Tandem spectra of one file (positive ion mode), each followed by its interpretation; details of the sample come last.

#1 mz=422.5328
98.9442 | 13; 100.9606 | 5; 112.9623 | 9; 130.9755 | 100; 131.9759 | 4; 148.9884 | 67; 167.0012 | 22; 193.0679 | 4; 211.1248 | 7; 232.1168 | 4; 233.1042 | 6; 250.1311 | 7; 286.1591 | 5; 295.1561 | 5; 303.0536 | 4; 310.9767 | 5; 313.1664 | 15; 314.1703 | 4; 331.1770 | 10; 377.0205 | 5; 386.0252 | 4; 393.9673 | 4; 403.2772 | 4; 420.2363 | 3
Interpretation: Likely inorganic or metal-containing ion. Estimated probability 0.80. RT = 244 s

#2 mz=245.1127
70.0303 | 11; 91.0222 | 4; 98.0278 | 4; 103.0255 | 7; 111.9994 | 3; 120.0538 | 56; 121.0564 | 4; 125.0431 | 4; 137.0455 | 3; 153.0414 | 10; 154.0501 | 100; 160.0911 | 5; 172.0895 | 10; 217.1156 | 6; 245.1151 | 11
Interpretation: Precursor loses C3H9NO2 to 154.0501. Low-mass fragments fit 154.0501 C7H8NO3+. No formula scored well. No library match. RT = 172 s

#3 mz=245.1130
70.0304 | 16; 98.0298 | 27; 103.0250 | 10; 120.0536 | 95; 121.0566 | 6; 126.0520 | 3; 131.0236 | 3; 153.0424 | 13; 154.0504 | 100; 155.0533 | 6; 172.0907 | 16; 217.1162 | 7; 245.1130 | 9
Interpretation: Precursor loses C3H9NO2 to 154.0504. Low-mass fragments fit 154.0504 C7H8NO3+. No formula scored well. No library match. RT = 174 s

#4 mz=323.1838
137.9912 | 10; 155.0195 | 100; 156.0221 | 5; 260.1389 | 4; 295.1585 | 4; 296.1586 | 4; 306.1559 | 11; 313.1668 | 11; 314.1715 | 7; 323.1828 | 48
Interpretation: Precursor loses NH3 to 306.1559. No formula scored well. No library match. RT = 247 s

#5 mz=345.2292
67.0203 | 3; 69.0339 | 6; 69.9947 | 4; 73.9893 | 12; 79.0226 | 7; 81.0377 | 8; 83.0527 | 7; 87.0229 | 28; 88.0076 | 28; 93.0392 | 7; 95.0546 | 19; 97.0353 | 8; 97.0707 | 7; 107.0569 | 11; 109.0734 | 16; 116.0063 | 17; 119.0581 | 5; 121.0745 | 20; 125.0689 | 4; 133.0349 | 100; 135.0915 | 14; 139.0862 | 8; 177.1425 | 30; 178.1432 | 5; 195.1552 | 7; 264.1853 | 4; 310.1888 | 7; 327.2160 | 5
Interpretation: Low-mass fragments fit 139.0862 C7H11N2O+, 135.0915 C8H11N2+, 69.0339 C4H5O+. No formula scored well. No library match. RT = 232 s

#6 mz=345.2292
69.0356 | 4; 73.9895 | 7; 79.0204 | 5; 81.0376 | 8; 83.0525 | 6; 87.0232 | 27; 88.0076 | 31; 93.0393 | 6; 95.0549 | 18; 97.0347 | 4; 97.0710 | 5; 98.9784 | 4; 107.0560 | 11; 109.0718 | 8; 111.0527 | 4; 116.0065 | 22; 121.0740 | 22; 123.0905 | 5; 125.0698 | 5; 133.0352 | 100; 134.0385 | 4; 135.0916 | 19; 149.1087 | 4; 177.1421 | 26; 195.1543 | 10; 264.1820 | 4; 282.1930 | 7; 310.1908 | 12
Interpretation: Precursor loses H2O + NH3 to 310.1908. Low-mass fragments fit 135.0916 C8H11N2+. No formula scored well. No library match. RT = 221 s

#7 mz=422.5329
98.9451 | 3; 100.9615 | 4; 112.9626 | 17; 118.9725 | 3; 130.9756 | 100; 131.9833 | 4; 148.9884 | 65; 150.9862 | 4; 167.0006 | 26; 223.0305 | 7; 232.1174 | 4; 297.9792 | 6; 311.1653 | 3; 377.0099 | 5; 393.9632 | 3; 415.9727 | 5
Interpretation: Likely inorganic or metal-containing ion. Estimated probability 0.80. RT = 258 s

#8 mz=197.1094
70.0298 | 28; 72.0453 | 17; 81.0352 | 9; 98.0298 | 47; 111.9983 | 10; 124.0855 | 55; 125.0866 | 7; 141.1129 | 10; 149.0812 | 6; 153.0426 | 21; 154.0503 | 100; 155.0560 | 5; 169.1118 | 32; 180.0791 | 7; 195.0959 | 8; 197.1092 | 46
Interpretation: No formula scored well. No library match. RT = 254 s

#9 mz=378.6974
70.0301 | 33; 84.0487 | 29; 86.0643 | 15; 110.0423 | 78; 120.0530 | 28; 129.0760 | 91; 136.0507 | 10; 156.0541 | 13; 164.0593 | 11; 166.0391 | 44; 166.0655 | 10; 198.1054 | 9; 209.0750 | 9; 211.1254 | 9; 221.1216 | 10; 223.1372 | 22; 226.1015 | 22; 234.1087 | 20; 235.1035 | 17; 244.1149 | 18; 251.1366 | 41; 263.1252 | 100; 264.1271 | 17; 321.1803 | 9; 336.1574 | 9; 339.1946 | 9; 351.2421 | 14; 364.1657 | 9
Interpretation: Low-mass fragments fit 166.0655 C12H8N+. No formula scored well. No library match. RT = 159 s

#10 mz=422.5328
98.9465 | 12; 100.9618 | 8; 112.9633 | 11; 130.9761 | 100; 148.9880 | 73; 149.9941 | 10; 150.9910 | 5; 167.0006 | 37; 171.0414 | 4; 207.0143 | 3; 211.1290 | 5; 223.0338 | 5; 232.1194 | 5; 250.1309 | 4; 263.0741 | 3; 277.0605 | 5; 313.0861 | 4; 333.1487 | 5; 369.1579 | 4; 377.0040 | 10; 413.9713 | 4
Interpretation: Likely inorganic or metal-containing ion. Estimated probability 0.80. RT = 257 s

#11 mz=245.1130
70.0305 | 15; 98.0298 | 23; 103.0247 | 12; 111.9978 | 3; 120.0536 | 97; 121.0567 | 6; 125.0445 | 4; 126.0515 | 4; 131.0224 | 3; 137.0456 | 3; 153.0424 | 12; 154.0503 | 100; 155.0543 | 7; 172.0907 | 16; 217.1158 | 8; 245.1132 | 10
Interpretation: Precursor loses C3H9NO2 to 154.0503. Low-mass fragments fit 154.0503 C7H8NO3+. No formula scored well. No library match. RT = 176 s

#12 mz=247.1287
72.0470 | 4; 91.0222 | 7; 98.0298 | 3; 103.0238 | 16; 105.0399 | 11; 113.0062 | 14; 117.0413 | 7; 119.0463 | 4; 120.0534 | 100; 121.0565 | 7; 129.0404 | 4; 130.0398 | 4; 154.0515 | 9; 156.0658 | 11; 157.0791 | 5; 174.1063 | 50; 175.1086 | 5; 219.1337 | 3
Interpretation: Precursor loses C3H9NO2 to 156.0658. Low-mass fragments fit 156.0658 C7H10NO3+. No formula scored well. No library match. RT = 190 s

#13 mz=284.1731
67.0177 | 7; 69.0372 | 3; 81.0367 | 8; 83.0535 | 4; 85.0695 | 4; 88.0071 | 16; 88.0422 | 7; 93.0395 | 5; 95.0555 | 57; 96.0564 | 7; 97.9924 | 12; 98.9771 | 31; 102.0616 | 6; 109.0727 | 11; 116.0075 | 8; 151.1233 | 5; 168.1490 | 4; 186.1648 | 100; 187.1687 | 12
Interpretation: Low-mass fragments fit 151.1233 C9H15N2+, 67.0177 C4H3O+. No formula scored well. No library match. RT = 247 s

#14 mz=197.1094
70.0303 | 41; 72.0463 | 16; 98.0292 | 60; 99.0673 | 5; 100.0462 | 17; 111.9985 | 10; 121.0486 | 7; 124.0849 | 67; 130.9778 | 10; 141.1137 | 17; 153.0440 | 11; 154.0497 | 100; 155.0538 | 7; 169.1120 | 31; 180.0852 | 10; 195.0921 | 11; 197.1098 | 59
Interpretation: No formula scored well. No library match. RT = 234 s

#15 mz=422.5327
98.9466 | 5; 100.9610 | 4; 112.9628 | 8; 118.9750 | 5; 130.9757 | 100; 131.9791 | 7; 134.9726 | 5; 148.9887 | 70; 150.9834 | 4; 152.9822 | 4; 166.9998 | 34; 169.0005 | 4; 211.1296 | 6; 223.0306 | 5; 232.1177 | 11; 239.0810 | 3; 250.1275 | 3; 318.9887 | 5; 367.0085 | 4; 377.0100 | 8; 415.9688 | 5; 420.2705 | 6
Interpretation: Likely inorganic or metal-containing ion. Estimated probability 0.80. RT = 242 s

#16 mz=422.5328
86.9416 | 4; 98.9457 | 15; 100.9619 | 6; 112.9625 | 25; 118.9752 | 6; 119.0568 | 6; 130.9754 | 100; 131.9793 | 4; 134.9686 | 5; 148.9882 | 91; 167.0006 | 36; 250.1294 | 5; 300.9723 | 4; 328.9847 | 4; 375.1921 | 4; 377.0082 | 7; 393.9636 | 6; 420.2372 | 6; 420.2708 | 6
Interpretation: Likely inorganic or metal-containing ion. Estimated probability 0.80. RT = 264 s

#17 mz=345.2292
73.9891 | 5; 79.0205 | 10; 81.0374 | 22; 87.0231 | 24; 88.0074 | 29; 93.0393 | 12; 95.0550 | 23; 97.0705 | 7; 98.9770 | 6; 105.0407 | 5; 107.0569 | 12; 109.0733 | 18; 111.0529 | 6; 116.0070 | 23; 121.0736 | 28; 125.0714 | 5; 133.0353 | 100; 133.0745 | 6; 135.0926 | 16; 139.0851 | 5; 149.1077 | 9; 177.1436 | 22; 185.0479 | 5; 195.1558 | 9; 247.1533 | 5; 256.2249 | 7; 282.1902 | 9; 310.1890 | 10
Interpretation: Low-mass fragments fit 149.1077 C9H13N2+, 125.0714 C6H9N2O+. No formula scored well. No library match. RT = 223 s

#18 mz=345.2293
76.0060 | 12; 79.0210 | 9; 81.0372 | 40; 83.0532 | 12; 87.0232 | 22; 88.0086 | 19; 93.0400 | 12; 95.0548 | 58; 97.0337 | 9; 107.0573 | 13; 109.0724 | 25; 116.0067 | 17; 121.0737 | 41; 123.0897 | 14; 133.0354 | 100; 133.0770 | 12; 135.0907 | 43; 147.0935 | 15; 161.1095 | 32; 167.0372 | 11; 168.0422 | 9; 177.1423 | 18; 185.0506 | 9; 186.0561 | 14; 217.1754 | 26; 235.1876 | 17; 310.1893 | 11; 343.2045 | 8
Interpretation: No formula scored well. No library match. RT = 218 s

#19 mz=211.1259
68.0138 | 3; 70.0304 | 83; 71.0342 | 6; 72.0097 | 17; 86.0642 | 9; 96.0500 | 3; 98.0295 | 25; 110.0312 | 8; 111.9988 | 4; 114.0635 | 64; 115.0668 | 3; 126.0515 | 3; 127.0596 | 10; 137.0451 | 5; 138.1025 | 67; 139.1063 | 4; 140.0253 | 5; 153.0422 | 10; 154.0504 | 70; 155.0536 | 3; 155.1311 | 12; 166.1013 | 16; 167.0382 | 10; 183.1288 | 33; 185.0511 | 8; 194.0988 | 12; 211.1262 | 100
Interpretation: Precursor loses NH3 to 194.0988. No formula scored well. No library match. RT = 161 s

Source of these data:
Source: Staphylococcus sp.
MS platform: impact HD
This injection: extract: SPE HLB, 100% MeOH elution; medium: TSB; material: culture extract of skin isolate; setting: human skin isolate
Project: Human Skin Microbiome Isolates
Repository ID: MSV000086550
